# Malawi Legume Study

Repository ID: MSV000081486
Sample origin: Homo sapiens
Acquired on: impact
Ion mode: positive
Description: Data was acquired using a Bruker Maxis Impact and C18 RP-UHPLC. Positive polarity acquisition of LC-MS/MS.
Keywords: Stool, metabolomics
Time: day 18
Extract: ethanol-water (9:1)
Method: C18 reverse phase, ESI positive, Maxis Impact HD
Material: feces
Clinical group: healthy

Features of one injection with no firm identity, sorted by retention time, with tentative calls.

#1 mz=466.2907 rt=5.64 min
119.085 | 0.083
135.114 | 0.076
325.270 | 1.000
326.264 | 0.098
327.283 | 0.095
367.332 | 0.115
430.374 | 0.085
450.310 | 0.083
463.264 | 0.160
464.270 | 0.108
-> Tentative composition C22H45NO7P+.

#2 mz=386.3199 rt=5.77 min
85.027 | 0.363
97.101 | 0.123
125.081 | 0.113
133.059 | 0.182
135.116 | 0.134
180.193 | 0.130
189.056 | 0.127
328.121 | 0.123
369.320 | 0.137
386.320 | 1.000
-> Low-mass fragments fit 97.101 C7H13+.

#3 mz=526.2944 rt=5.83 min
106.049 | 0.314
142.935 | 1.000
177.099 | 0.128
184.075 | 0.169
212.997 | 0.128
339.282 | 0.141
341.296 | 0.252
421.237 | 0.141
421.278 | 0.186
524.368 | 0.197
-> Low-mass fragments fit 106.049 C3H8NO3+.

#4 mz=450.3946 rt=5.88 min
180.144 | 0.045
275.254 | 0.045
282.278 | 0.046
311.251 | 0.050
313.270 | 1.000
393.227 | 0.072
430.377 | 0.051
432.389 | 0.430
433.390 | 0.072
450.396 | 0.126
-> Tentative composition C28H52NO3+. Some main peaks are unassigned, so the spectrum may be mixed.

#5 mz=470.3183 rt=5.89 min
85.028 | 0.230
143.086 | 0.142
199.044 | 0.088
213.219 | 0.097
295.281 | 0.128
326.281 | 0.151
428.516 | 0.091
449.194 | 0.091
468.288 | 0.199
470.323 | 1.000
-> Low-mass fragments fit 143.086 C11H11+, 85.028 C4H5O2+.

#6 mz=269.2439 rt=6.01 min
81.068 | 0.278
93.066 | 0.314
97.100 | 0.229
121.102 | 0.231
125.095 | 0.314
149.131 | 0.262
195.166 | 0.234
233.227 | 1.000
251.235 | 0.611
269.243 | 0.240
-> No annotation.

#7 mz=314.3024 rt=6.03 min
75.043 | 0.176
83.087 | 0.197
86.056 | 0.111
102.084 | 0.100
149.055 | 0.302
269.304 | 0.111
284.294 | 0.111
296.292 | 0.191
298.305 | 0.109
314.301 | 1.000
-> Precursor loses H2O to 296.292. Low-mass fragments fit 83.087 C6H11+, 75.043 C3H7O2+.

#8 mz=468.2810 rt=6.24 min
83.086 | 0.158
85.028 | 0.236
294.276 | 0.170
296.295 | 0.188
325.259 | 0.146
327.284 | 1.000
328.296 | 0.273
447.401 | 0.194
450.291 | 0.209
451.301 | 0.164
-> Low-mass fragments fit 83.086 C6H11+.

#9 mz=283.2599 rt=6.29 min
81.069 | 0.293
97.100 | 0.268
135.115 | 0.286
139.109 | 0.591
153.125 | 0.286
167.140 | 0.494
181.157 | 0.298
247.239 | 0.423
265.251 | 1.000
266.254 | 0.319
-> Precursor loses 2 H2O to 247.239.

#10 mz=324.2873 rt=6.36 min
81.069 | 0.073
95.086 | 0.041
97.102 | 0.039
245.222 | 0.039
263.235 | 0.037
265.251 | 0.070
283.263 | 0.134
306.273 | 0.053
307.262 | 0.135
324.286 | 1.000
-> Precursor loses NH3 to 307.262. Low-mass fragments fit 97.102 C7H13+, 95.086 C7H11+. Candidate ion formulas, none certain: C18H39NNaO2+ (82% of fragment height).

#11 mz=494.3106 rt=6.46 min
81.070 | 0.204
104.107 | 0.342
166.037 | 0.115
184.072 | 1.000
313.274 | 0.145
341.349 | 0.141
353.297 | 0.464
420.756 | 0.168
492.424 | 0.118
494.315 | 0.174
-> Low-mass fragments fit 104.107 C5H14NO+, 81.070 C6H9+.

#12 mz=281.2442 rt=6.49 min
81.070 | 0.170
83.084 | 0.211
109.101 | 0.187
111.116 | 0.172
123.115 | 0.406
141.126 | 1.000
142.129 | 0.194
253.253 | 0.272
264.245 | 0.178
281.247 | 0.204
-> The ion at 141.126 would be the monomer if this is a proton-bound dimer. Low-mass fragments fit 83.084 C6H11+, 81.070 C6H9+.

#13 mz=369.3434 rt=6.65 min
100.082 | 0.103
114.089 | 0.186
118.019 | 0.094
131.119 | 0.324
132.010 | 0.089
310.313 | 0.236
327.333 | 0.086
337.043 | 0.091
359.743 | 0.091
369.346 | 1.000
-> Precursor loses C2H2O to 327.333. Low-mass fragments fit 131.119 C6H15N2O+.

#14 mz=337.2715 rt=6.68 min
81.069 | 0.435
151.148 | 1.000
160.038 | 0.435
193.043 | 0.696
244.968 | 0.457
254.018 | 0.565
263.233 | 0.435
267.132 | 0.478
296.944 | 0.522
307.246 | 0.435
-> Tentative composition C21H37O3+. A better scan would help confirm this.

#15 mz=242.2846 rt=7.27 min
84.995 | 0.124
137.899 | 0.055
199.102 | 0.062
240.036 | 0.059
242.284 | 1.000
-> The ion is C16H36N+.

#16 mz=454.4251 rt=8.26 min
138.127 | 0.214 <C9H16N+>
166.122 | 0.115 <C10H16NO+>
184.134 | 0.473 <C10H18NO2+>
270.313 | 0.348
271.316 | 0.094
408.421 | 0.100 <C27H54NO+ (loss of CH2O2)>
436.414 | 1.000 <C28H54NO2+ (loss of H2O)>
437.421 | 0.509
452.387 | 0.105
454.427 | 0.670 <precursor>
-> Tentatively 10-(octadecylamino)-10-oxodecanoic acid, CCCCCCCCCCCCCCCCCCNC(=O)CCCCCCCCC(=O)O or a related isomer (C28H55NO3, [M+H]+). Likely class: Fatty Acyls. Estimated probability 0.63.
Structure candidates for C28H55NO3 [M+H]+, most likely first: 10-(octadecylamino)-10-oxodecanoic acid, CCCCCCCCCCCCCCCCCCNC(=O)CCCCCCCCC(=O)O, p=0.63 | not listed, p=0.37

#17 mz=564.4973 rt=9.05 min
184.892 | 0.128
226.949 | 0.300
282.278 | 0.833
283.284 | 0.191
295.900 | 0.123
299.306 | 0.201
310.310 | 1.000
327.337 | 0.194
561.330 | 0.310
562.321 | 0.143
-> Tentative composition C33H67NNaO4+. This ion alone may not settle the call.

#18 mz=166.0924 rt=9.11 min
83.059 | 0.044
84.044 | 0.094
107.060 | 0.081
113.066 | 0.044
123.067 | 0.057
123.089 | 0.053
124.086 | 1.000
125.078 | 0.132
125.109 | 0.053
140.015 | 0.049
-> No annotation.

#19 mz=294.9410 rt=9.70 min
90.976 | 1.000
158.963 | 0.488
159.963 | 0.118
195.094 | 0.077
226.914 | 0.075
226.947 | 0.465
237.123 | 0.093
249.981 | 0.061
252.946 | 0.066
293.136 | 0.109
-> Reads as inorganic or metal-containing ion. Estimated probability 0.80.

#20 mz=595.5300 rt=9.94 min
93.069 | 0.099 <C7H9+>
226.951 | 0.292
313.273 | 1.000 <C19H37O3+>
314.276 | 0.137
339.291 | 0.985 <C21H39O3+>
340.293 | 0.282
577.517 | 0.589 <C37H69O4+ (loss of H2O)>
578.522 | 0.254
592.414 | 0.109
593.342 | 0.107
-> Tentative composition C37H71O5+.

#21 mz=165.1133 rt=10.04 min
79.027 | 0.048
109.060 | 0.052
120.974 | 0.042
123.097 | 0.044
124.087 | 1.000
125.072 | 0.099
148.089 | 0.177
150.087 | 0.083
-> Candidate ion formulas, none certain: C8H13N4+ (35% of fragment height). If right, neutral C8H12N4, [M+H]+.

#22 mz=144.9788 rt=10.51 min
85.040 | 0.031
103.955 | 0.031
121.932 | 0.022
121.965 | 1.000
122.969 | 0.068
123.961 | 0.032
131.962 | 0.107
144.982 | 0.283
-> Reads as inorganic or metal-containing ion. Estimated probability 0.80.

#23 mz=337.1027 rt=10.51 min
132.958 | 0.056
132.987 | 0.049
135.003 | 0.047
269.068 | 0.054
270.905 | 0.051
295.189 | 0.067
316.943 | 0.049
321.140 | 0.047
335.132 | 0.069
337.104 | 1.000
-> Tentative composition C18H18NaO5+. A better scan would help confirm this.
